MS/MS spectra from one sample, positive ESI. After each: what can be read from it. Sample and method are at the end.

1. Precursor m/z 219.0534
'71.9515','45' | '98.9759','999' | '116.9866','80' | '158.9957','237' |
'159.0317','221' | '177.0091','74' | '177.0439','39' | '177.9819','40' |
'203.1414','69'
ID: Likely metal adduct ion. Estimated probability 0.60. RT 11.1 min.

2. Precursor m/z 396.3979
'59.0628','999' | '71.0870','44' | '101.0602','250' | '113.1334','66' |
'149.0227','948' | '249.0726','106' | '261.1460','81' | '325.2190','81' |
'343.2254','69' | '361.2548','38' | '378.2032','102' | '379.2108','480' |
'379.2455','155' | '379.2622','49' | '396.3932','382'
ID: Small ions: 113.1334 C8H17+, 101.0602 C5H9O2+. RT 15.9 min.

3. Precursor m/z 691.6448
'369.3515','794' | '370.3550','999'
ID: Formula candidates: C42H83N4O3+, score 0.12. RT 10.7 min.

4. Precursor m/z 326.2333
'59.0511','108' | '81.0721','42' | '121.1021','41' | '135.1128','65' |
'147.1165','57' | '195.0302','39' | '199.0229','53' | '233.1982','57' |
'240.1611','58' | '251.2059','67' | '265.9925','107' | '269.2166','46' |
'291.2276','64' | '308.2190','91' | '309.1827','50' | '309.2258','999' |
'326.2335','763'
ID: Tentative composition C18H32NO4+. This spectrum alone may not be enough to confirm it. RT 16.8 min.

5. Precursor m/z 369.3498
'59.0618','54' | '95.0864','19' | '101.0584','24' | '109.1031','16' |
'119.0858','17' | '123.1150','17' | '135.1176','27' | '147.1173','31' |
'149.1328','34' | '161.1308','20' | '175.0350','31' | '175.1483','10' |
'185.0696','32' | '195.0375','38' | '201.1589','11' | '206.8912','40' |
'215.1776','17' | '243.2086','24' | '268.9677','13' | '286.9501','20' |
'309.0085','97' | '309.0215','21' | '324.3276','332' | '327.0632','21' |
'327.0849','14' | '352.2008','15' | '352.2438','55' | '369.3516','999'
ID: Small ions: 149.1328 C11H17+, 147.1173 C11H15+, 135.1176 C10H15+, 119.0858 C9H11+, 95.0864 C7H11+. RT 15.3 min.

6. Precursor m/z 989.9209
'59.0626','10' | '603.5139','17' | '604.5169','26' <C37H68N2O4+•> | '604.5497','11' <C35H74NO6+> |
'605.5620','13' <C38H73N2O3+> | '606.5524','46' | '686.6330','14' | '687.6346','23' |
'688.6183','20' | '688.6389','7' | '689.6439','48' | '690.6383','44' <C44H84NO4+> |
'690.6848','7' | '691.6402','11' | '716.6353','7' <C46H84O5+•> | '716.6681','23' |
'730.6672','7' | '795.7411','15' <C50H99O6+ loss of C12H22N2> | '907.7731','32' | '989.9232','999' <C62H121N2O6+ precursor>
ID: Tentative composition C62H121N2O6+. This ion alone may not settle the call. Estimated probability 0.67. RT 11.5 min.

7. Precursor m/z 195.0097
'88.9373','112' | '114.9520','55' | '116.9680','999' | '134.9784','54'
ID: Likely inorganic or metal-containing ion. Estimated probability 0.80. RT 13.2 min.

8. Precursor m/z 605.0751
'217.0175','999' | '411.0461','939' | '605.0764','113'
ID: Formula candidates: C30H23O10P2+, score 0.19. RT 11.8 min.

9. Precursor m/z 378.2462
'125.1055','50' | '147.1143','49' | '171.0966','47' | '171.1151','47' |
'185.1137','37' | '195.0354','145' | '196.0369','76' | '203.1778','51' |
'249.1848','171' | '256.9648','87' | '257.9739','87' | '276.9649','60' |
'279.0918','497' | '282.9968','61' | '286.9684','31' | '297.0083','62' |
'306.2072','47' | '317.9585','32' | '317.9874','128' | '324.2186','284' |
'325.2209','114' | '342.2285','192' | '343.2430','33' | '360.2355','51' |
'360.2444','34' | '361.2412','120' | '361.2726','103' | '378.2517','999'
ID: C18H36NO7+; most likely C18H35NO7 as [M+H]+. No structure assigned. RT 16.1 min.

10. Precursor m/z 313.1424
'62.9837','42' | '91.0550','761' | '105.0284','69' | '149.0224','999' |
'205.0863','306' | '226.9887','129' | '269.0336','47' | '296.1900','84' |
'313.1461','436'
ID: Small ions: 91.0550 C7H7+. Often a marker: 91.0550 (benzyl or tropylium); isomers are possible. Formula candidates: C14H22ClN4O2+, score 0.10. RT 14.2 min.

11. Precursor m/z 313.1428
'91.0550','999' <C7H7+> | '118.0888','126' | '119.0871','76' | '119.0964','30' |
'149.0235','984' <C8H5O3+ loss of C11H16O> | '205.0841','285' | '313.1431','500' <C19H21O4+ precursor>
ID: [M+H]+ of C19H20O4; probably Benzyl butyl phthalate, CCCCOC(=O)c1ccccc1C(=O)OCc1ccccc1 or a near isomer. Likely class: Benzene and substituted derivatives. Estimated probability 0.81. RT 18.8 min.
Structure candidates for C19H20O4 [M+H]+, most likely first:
  Benzyl butyl phthalate, CCCCOC(=O)c1ccccc1C(=O)OCc1ccccc1: 0.45
  something else: 0.55

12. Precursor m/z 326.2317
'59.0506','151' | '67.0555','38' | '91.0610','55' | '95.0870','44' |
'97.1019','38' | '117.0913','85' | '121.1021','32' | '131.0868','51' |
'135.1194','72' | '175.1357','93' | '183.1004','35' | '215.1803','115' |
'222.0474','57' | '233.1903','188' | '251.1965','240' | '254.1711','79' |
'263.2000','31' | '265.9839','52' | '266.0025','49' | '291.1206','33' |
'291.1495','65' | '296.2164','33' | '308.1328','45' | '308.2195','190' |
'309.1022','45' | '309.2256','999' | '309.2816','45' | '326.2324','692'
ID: Composition C18H32NO4+; not identified further. Possibly formed in the source. RT 11.1 min.

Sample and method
Species: Homo sapiens
Study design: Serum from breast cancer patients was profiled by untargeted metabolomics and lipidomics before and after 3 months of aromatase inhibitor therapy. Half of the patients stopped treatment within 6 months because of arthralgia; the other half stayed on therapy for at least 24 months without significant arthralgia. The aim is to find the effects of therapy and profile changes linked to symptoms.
Sample: material: serum; clinical group: stopped therapy within 6 months due to arthralgia; time: baseline; treatment: before aromatase inhibitor therapy; method: positive mode
Title: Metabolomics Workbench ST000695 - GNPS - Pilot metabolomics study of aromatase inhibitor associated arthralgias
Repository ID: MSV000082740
